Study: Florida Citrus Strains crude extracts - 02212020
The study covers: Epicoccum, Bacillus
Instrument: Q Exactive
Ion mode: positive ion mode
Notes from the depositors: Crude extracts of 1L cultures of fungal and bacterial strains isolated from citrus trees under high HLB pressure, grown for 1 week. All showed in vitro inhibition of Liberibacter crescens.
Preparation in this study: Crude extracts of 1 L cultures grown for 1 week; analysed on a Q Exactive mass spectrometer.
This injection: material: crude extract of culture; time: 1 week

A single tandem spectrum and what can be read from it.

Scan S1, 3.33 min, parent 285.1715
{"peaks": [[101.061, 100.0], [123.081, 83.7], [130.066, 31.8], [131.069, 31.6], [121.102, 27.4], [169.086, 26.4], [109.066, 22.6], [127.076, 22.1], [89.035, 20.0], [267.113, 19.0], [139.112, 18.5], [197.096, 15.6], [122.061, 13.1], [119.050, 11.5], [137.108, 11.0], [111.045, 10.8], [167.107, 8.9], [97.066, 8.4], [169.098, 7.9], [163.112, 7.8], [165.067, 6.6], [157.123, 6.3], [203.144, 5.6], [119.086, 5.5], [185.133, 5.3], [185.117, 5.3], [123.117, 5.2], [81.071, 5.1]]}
Losses from the precursor: C6H10O4 to 139.112. Fragments with one fitting formula: 163.112 C11H15O+, 157.123 C9H17O2+, 139.112 C9H15O+, 137.108 C8H13N2+, 130.066 C9H8N+, 127.076 C7H11O2+, 123.117 C9H15+, 123.081 C8H11O+, 122.061 C7H8NO+, 121.102 C9H13+, 119.086 C9H11+, 111.045 C6H7O2+, 109.066 C7H9O+, 101.061 C5H9O2+, 97.066 C6H9O+, 81.071 C6H9+. Commonly read as 130.066 (indole methylene), though other structures fit.
